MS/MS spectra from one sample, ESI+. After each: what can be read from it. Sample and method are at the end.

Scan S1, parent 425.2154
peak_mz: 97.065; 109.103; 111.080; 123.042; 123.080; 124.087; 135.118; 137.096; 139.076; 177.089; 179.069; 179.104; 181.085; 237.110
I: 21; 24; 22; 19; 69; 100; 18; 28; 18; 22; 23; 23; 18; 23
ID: Ion formula probably C20H34NaO8+. The call may need more than this one scan. Retention time: 691 s.
Annotated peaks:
- 179.104 C9H16NaO2+
- 139.076 C8H11O2+
- 135.118 C10H15+
- 109.103 C8H13+
- 97.065 C6H9O+

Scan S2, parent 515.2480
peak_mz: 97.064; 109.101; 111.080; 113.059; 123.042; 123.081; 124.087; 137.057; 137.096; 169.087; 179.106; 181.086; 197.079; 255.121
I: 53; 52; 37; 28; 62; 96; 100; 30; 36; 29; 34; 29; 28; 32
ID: Formula: undetermined. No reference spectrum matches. Retention time: 664 s.

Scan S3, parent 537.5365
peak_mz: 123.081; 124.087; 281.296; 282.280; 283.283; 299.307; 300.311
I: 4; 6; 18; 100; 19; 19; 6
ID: Tentatively N-[2-(hexadecanoylamino)ethyl]hexadecanamide, CCCCCCCCCCCCCCCC(=O)NCCNC(=O)CCCCCCCCCCCCCCC or a related isomer (C34H68N2O2, [M+H]+). Likely class: Fatty Acyls. Retention time: 689 s.
Annotated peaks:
- 299.307 C18H39N2O+
- 282.280 C18H36NO+
- 281.296 C18H37N2+
Ranked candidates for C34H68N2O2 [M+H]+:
- N-[2-(hexadecanoylamino)ethyl]hexadecanamide, CCCCCCCCCCCCCCCC(=O)NCCNC(=O)CCCCCCCCCCCCCCC: 0.66
- none of these: 0.34

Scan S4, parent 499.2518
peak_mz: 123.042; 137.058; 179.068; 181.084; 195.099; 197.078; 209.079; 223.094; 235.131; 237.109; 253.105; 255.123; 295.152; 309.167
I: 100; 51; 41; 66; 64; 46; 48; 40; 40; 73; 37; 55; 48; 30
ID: Candidate ion formulas, none certain: C23H40NaO10+ 0.10. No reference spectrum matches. Retention time: 728 s.

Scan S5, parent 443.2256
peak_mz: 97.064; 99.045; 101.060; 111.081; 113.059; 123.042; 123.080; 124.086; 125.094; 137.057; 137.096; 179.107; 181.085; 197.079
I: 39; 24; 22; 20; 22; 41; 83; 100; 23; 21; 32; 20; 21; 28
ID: Candidate ion formulas, none certain: C20H36NaO9+ 0.14. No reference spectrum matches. Retention time: 678 s.

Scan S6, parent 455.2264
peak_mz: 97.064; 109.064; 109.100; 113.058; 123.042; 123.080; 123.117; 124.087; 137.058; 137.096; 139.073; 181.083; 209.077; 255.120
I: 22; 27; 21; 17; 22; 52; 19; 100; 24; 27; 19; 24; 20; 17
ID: Candidate ion formulas, none certain: C21H36NaO9+ 0.11. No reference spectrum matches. Retention time: 680 s.

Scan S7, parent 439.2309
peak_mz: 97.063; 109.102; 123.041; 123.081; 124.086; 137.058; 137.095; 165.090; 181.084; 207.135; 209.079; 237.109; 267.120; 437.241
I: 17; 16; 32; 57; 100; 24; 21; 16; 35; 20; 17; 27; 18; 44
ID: Small ions: 109.102 C8H13+. Formula: undetermined. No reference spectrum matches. Retention time: 704 s.

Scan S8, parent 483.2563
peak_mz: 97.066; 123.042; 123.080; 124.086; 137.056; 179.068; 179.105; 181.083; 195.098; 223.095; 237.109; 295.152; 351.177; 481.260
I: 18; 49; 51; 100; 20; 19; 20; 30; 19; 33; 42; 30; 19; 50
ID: Small ions: 97.066 C6H9O+. Formula: undetermined. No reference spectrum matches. Retention time: 711 s.

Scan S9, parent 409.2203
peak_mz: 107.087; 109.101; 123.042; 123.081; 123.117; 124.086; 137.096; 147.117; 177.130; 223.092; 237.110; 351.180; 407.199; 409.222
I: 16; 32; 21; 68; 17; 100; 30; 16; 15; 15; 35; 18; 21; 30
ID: Ion formula probably C20H34NaO7+. The call may need more than this one scan. Retention time: 678 s.
Annotated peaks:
- 409.222 C20H34NaO7+ (precursor)
- 147.117 C11H15+
- 123.117 C9H15+
- 109.101 C8H13+
- 107.087 C8H11+

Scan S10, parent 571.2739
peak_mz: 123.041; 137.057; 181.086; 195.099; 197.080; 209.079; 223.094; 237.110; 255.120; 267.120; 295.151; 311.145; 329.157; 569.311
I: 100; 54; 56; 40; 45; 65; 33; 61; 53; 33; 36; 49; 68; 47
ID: Candidate ion formulas, none certain: C26H44NaO12+ 0.08. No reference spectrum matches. Retention time: 727 s.

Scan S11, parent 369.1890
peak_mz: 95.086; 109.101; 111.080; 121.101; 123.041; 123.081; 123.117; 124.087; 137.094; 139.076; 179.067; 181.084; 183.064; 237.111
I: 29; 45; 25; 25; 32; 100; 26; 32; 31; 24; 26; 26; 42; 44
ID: Ion formula probably C19H29O7+. The call may need more than this one scan. Retention time: 660 s.
Annotated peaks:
- 139.076 C8H11O2+
- 123.117 C9H15+
- 111.080 C7H11O+
- 109.101 C8H13+
- 95.086 C7H11+

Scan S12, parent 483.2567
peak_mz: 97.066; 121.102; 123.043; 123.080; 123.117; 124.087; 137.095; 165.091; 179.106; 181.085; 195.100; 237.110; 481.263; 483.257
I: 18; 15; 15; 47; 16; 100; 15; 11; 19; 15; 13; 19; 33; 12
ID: Formula: undetermined. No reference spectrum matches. Retention time: 648 s.

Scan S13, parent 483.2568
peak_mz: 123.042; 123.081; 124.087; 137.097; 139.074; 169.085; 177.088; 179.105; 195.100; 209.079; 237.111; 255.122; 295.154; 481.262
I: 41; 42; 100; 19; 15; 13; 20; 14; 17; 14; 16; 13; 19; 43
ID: Formula: undetermined. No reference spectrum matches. Retention time: 709 s.

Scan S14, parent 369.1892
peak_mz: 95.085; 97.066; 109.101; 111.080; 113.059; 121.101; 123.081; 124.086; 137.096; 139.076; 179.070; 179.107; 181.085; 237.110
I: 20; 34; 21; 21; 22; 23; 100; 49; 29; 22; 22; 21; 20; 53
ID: Ion formula probably C17H30NaO7+. A better scan would help confirm this. Retention time: 650 s.
Annotated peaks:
- 179.107 C11H15O2+
- 139.076 C8H11O2+
- 113.059 C6H9O2+
- 111.080 C7H11O+
- 109.101 C8H13+
- 97.066 C6H9O+
- 95.085 C7H11+

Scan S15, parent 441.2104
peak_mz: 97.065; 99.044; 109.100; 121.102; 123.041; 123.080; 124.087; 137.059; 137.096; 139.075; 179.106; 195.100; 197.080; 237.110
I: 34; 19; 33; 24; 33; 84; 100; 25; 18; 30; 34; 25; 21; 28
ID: Candidate ion formulas, none certain: C20H34NaO9+ 0.14. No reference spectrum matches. Retention time: 679 s.

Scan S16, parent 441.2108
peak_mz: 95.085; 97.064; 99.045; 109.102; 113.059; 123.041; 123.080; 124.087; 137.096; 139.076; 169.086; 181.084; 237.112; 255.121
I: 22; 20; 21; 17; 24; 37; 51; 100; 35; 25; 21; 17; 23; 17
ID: Small ions: 109.102 C8H13+. Candidate ion formulas, none certain: C20H34NaO9+ 0.10. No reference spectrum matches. Retention time: 686 s.

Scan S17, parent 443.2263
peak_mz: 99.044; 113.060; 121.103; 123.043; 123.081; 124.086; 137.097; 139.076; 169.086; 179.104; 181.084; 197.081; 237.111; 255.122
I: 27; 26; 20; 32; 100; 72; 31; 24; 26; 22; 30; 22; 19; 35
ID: Ion formula probably C22H35O9+. The call may need more than this one scan. Retention time: 653 s.
Annotated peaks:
- 169.086 C9H13O3+
- 139.076 C8H11O2+
- 113.060 C6H9O2+
- 99.044 C5H7O2+

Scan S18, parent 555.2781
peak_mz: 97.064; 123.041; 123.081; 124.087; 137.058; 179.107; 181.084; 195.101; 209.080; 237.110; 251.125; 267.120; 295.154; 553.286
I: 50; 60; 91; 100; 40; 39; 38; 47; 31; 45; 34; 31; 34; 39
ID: Candidate ion formulas, none certain: C26H44NaO11+ 0.11. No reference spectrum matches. Retention time: 649 s.

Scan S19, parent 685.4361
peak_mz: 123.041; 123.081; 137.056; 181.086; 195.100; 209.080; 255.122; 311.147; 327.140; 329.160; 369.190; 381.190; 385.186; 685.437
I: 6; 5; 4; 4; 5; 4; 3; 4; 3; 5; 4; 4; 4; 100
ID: Ion formula probably C42H63NaO4P+. Another ion of the same compound would help confirm this. Retention time: 673 s.

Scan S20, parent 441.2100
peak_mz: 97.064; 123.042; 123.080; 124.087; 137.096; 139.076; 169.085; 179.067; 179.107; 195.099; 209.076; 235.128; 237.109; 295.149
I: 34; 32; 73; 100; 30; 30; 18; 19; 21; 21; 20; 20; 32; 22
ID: Formula: undetermined. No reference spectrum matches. Retention time: 692 s.

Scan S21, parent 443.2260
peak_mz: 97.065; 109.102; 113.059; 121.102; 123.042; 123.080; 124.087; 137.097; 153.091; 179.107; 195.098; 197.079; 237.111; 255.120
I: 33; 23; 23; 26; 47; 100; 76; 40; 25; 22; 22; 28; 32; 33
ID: Ion formula probably C20H36NaO9+. A better scan would help confirm this. Retention time: 647 s.
Annotated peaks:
- 179.107 C11H15O2+
- 153.091 C9H13O2+
- 109.102 C8H13+
- 97.065 C6H9O+

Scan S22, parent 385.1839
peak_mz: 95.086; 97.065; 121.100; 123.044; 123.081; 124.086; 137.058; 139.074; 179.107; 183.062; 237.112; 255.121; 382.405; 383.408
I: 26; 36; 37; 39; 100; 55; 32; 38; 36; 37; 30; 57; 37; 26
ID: Small ions: 95.086 C7H11+. Candidate ion formulas, none certain: C17H30NaO8+ 0.14. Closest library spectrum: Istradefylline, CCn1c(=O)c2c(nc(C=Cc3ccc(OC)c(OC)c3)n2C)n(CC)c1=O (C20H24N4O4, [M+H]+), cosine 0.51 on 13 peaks; too weak to name it. Retention time: 661 s.

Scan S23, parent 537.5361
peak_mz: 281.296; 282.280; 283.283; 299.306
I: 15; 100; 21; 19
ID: Tentatively N-[2-(hexadecanoylamino)ethyl]hexadecanamide, CCCCCCCCCCCCCCCC(=O)NCCNC(=O)CCCCCCCCCCCCCCC or a related isomer (C34H68N2O2, [M+H]+). Likely class: Fatty Acyls. Retention time: 695 s.
Annotated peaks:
- 299.306 C18H39N2O+
- 282.280 C18H36NO+
- 281.296 C18H37N2+
Ranked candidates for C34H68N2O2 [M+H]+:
- N-[2-(hexadecanoylamino)ethyl]hexadecanamide, CCCCCCCCCCCCCCCC(=O)NCCNC(=O)CCCCCCCCCCCCCCC: 0.68
- none of these: 0.32

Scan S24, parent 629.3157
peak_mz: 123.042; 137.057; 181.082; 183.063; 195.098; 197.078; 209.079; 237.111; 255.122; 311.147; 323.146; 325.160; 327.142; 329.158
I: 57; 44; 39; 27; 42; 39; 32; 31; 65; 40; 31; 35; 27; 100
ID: Candidate ion formulas, none certain: C29H50NaO13+ 0.11. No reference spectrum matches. Retention time: 729 s.

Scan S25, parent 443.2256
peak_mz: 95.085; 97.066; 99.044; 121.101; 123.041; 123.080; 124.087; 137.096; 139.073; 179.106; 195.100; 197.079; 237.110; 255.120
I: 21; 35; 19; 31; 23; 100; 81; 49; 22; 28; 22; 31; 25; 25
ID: Candidate ion formulas, none certain: C20H36NaO9+ 0.14. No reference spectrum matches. Retention time: 671 s.

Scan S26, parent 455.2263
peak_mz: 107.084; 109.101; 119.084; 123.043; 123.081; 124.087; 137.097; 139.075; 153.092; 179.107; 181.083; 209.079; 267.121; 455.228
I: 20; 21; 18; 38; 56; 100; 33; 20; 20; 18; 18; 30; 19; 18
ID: Ion formula probably C21H36NaO9+. The call may need more than this one scan. Retention time: 674 s.
Annotated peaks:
- 455.228 C21H36NaO9+ (precursor)
- 179.107 C11H15O2+
- 153.092 C9H13O2+
- 109.101 C8H13+

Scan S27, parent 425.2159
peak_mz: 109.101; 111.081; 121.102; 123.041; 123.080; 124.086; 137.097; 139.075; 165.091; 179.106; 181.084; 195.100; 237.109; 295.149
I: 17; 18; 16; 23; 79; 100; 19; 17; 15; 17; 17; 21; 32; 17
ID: Ion formula probably C20H34NaO8+. The call may need more than this one scan. Retention time: 660 s.
Annotated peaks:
- 165.091 C10H13O2+
- 139.075 C8H11O2+
- 111.081 C7H11O+
- 109.101 C8H13+

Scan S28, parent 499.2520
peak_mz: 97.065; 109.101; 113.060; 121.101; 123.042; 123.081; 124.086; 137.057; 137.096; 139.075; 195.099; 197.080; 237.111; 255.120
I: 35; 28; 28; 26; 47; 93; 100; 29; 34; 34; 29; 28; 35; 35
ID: Ion formula probably C23H40NaO10+. Retention time: 665 s.
Annotated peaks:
- 139.075 C8H11O2+
- 113.060 C6H9O2+
- 109.101 C8H13+
- 97.065 C6H9O+

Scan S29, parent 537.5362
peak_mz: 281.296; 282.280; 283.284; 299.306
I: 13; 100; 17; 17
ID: Tentatively N-[2-(hexadecanoylamino)ethyl]hexadecanamide, CCCCCCCCCCCCCCCC(=O)NCCNC(=O)CCCCCCCCCCCCCCC or a related isomer (C34H68N2O2, [M+H]+). Likely class: Fatty Acyls. Retention time: 691 s.
Annotated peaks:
- 299.306 C18H39N2O+
- 282.280 C18H36NO+
- 281.296 C18H37N2+
Ranked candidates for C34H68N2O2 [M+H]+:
- N-[2-(hexadecanoylamino)ethyl]hexadecanamide, CCCCCCCCCCCCCCCC(=O)NCCNC(=O)CCCCCCCCCCCCCCC: 0.68
- none of these: 0.32

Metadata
Acquired on: maXis
Method: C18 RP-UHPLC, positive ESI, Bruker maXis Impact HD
Run type: blank
Title: feeding study
